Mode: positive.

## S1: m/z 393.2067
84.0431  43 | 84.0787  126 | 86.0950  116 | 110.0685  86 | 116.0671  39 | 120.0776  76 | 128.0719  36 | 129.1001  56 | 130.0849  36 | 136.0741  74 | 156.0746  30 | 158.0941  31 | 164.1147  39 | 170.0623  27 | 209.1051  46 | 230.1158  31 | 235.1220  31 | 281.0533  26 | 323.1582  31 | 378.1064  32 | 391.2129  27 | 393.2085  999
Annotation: Small ions: 158.0941 C11H12N+, 156.0746 C6H10N3O2+, 86.0950 C5H12N+, 84.0431 C4H6NO+. Possible markers: 86.0950 (leucine or isoleucine immonium), 84.0431 (glutamate or glutamine fragment). It comes off at 2.8 min.

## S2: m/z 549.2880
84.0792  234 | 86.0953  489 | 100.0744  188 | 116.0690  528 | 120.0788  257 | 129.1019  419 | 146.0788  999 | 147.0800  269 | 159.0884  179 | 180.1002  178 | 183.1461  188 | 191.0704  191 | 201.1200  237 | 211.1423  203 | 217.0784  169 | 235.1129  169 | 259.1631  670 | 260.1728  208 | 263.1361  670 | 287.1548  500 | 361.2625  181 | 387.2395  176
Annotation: Small ions: 146.0788 C6H12NO3+, 120.0788 C8H10N+, 116.0690 C5H10NO2+, 86.0953 C5H12N+, 84.0792 C5H10N+. Possible markers: 120.0788 (phenylalanine immonium), 86.0953 (leucine or isoleucine immonium), 84.0792 (lysine or pipecolate immonium). It comes off at 3.5 min.

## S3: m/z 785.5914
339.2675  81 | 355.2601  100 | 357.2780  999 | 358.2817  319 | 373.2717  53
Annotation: Assigned ions: 373.2717 C24H37O3+, 355.2601 C24H35O2+. The ion is C48H81O8+. It comes off at 6.0 min.

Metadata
Sample origin: Mus musculus
MS platform: maXis
Run details: treatment: control virus (no DREADD) with C21; time: day 1 of C21; material: feces; genotype: TH-Cre
